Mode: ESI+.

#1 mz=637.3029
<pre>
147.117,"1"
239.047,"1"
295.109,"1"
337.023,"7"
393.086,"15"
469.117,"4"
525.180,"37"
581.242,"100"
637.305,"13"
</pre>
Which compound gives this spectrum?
Losses from the precursor: C4H8 to 581.242. Candidate ion formulas, none certain: C27H50NaO15+ 0.73. Top candidate: [M+Na]+ of C27H50O15. Under C27H50NaO15+: assigned ions: 581.242 C23H42NaO15+, 525.180 C19H34NaO15+, 469.117 C15H26NaO15+, 393.086 C11H21O15+, 337.023 C7H13O15+. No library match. Retention time: 23.8 min.

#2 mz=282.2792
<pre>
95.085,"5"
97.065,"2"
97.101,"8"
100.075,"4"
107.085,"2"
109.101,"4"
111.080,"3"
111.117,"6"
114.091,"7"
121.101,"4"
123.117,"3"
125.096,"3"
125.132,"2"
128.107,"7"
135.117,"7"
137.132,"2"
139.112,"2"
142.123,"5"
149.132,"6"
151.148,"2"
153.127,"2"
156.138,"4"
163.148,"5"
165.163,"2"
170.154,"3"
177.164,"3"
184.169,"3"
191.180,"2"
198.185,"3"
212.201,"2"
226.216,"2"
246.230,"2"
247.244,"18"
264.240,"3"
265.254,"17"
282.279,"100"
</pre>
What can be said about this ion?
The ion is C18H36NO+. Likely class: Fatty Acyls. Confidence 0.95. Retention time: 23.5 min.
Fragment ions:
  282.279 = precursor
  226.216 = C14H28NO+ (C4H8 lost)
  212.201 = C13H26NO+ (C5H10 lost)
  198.185 = C12H24NO+ (C6H12 lost)
  184.169 = C11H22NO+ (C7H14 lost)
  170.154 = C10H20NO+
  165.163 = C12H21+
  156.138 = C9H18NO+
  153.127 = C10H17O+
  151.148 = C11H19+
  149.132 = C11H17+
  142.123 = C8H16NO+
  139.112 = C9H15O+
  137.132 = C10H17+
  135.117 = C10H15+
  128.107 = C7H14NO+
  125.132 = C9H17+
  125.096 = C8H13O+
  123.117 = C9H15+
  121.101 = C9H13+
  114.091 = C6H12NO+
  111.117 = C8H15+
  111.080 = C7H11O+
  109.101 = C8H13+
  107.085 = C8H11+
  100.075 = C5H10NO+
  97.101 = C7H13+
  97.065 = C6H9O+
  95.085 = C7H11+

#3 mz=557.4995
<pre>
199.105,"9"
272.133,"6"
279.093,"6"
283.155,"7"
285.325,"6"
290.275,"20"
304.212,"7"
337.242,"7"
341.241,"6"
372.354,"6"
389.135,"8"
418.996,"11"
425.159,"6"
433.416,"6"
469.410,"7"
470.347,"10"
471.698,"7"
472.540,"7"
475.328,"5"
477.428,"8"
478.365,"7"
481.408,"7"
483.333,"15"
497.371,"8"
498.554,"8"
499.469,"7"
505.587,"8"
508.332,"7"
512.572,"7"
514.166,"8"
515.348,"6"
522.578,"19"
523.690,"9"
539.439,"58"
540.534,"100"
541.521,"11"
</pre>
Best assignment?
Tentative composition C34H66N2NaO2+. Another ion of the same compound would help confirm this. Much of the strong signal is not assigned to this ion. Retention time: 22.5 min.

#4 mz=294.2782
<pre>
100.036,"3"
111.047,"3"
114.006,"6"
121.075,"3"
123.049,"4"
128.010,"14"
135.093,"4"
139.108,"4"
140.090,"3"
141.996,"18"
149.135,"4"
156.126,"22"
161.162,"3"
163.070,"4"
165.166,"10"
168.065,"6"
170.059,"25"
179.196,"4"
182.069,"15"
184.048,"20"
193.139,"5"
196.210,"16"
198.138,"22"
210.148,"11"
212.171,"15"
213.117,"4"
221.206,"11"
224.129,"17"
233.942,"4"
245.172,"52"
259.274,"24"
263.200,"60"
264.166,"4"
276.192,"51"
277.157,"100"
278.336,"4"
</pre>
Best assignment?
The ion is C19H36NO+. A better scan would help confirm this. Much of the strong signal is not assigned to this ion. Retention time: 22.6 min.

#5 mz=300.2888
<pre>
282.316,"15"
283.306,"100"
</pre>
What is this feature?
The ion is C18H38NO2+. Much of the strong signal is not assigned to this ion. Retention time: 22.7 min.

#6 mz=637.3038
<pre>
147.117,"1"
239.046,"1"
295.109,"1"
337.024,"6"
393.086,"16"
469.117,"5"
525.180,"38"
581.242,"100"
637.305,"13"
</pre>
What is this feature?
Tentative composition C33H51O8P2+. Another ion of the same compound would help confirm this. Confidence 0.71. Retention time: 22.7 min.
Fragment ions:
  637.305 = precursor
  581.242 = C29H43O8P2+ (C4H8 lost)
  525.180 = C25H35O8P2+
  469.117 = C21H27O8P2+
  393.086 = C15H23O8P2+
  337.024 = C11H15O8P2+

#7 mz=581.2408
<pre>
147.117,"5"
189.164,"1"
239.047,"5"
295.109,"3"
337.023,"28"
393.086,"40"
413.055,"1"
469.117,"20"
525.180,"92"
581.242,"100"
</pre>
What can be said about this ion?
Losses from the precursor: C4H8 to 525.180. Candidate ion formulas, none certain: C29H43O8P2+ 0.19; C23H42NaO15+ 0.14. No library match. Retention time: 23.4 min.

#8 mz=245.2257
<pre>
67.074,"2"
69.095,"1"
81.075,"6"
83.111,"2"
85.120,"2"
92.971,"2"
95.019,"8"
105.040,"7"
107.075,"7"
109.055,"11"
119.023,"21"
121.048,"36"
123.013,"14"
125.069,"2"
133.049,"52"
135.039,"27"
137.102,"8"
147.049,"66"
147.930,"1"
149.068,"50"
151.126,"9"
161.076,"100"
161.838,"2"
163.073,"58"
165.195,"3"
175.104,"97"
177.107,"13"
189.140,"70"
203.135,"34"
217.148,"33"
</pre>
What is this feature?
The ion is C18H29+. A better scan would help confirm this. Much of the strong signal is not assigned to this ion. Retention time: 22.8 min.

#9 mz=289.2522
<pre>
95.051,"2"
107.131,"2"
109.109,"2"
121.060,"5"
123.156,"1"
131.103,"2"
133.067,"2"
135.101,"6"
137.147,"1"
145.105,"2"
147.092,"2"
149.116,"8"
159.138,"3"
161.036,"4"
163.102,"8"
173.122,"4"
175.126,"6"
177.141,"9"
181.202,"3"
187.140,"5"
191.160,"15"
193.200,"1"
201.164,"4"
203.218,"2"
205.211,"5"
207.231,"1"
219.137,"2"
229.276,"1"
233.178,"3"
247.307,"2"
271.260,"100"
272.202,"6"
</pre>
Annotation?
Tentative composition C20H33O+. A better scan would help confirm this. Much of the strong signal is not assigned to this ion. Retention time: 23.4 min.

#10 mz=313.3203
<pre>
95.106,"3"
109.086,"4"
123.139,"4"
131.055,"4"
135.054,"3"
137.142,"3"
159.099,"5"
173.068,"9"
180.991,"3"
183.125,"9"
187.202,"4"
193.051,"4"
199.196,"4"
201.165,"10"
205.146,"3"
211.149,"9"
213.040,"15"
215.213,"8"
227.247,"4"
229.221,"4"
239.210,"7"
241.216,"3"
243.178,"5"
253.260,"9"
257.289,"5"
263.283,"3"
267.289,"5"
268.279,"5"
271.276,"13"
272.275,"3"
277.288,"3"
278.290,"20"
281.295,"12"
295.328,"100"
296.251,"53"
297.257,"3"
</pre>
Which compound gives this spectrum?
The ion is C19H41N2O+. A better scan would help confirm this. Much of the strong signal is not assigned to this ion. Retention time: 22.3 min.

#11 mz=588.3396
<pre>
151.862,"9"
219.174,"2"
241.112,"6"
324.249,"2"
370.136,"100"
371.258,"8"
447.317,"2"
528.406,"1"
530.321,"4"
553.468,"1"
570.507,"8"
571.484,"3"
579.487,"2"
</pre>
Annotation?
[M+Na]+ of C33H47N3O5, probably CC(C)(C)c1cc(Cn2c(=O)[nH]c(=O)n(Cc3cc(C(C)(C)C)c(O)c(C(C)(C)C)c3)c2=O)cc(C(C)(C)C)c1O. Likely class: Benzene and substituted derivatives. A better scan would help confirm this. Confidence 0.71. Retention time: 22.6 min.
Fragment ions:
  371.258 = C24H35O3+
  370.136 = C17H21N3NaO5+
Chance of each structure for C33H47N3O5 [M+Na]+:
  CC(C)(C)c1cc(Cn2c(=O)[nH]c(=O)n(Cc3cc(C(C)(C)C)c(O)c(C(C)(C)C)c3)c2=O)cc(C(C)(C)C)c1O 71%
  none of these 29%

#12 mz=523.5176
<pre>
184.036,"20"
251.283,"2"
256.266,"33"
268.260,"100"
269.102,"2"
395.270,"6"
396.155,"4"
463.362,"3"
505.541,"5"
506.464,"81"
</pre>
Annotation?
Tentative composition C33H67N2O2+. A better scan would help confirm this. Much of the strong signal is not assigned to this ion. Retention time: 23.6 min.

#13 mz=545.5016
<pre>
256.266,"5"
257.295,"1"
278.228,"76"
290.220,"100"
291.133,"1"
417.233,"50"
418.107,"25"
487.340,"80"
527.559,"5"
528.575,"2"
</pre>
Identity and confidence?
Tentative composition C33H66N2NaO2+. Another ion of the same compound would help confirm this. Much of the strong signal is not assigned to this ion. Retention time: 23.9 min.

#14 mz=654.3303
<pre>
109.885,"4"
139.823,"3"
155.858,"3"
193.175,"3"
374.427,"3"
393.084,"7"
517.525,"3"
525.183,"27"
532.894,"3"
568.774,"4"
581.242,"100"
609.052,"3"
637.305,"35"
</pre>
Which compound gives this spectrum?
Ion C33H54NO8P2+, likely [M+NH4]+ of C33H50O8P2; structure open. A better scan would help confirm this. Confidence 0.75. Retention time: 22.8 min.
Fragment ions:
  637.305 = C33H51O8P2+ (NH3 lost)
  581.242 = C29H43O8P2+ (C4H11N lost)
  393.084 = C15H23O8P2+
Chance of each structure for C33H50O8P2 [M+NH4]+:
  CC(C)(C)c1ccc(OP2(=O)OCC3(CO2)COP(=O)(Oc2ccc(C(C)(C)C)cc2C(C)(C)C)OC3)c(C(C)(C)C)c1 28%
  none of these 72%

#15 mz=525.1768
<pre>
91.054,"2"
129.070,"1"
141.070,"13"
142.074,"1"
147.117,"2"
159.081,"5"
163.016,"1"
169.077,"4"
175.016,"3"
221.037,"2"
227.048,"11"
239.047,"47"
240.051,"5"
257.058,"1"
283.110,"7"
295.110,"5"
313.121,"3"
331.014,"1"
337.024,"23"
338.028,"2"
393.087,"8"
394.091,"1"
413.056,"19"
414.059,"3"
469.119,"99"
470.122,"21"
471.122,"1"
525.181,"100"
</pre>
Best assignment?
Tentative composition C29H25F4N2O3+. A better scan would help confirm this. Retention time: 23.2 min.

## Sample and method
Sample origin: Homo sapiens
Instrument: LTQ Orbitrap Velos
Sample metadata: treatment: MERS-CoV delta4b mutant infection; method: lipidomics, positive mode; time: 7 hours; material: Calu-3 2B4 cells
Title: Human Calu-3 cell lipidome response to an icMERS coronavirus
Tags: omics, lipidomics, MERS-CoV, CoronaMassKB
